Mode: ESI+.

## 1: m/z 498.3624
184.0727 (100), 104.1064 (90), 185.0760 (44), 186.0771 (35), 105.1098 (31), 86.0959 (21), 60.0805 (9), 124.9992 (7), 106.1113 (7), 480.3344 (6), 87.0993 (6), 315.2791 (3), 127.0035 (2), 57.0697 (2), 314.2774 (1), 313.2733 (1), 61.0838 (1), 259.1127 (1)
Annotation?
By mass alone: 104.1064 C5H14NO+, 86.0959 C5H12N+, 60.0805 C3H10N+. Possible markers: 104.1064 (choline). It comes off at 796 s.

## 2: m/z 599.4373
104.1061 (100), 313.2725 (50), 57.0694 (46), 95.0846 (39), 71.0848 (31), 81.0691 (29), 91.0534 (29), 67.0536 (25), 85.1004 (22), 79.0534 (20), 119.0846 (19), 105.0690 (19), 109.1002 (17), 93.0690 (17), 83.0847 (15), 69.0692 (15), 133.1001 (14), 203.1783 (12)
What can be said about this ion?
By mass alone: 133.1001 C10H13+, 119.0846 C9H11+, 109.1002 C8H13+, 105.0690 C8H9+, 104.1061 C5H14NO+, 95.0846 C7H11+, 93.0690 C7H9+, 91.0534 C7H7+, 85.1004 C6H13+, 83.0847 C6H11+, 81.0691 C6H9+, 79.0534 C6H7+, 71.0848 C5H11+, 69.0692 C5H9+, 67.0536 C5H7+, 57.0694 C4H9+. Possible markers: 104.1061 (choline), 91.0534 (benzyl or tropylium). It comes off at 796 s.

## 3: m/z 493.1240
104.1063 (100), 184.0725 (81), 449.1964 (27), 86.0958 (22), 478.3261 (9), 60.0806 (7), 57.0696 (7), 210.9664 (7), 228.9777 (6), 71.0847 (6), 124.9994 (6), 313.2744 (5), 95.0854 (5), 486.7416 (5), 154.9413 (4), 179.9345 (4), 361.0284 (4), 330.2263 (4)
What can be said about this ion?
By mass alone: 104.1063 C5H14NO+, 86.0958 C5H12N+, 71.0847 C5H11+, 60.0806 C3H10N+, 57.0696 C4H9+. Possible markers: 104.1063 (choline). It comes off at 796 s.

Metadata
Species: Homo sapiens
Acquired on: Orbitrap Fusion Lumos
Extract: cold ethanol protein precipitation
Group: suite 2 material C
Material: plasma (NIST RM 8231 suite)
Method: C18 HSS T3, positive mode
Data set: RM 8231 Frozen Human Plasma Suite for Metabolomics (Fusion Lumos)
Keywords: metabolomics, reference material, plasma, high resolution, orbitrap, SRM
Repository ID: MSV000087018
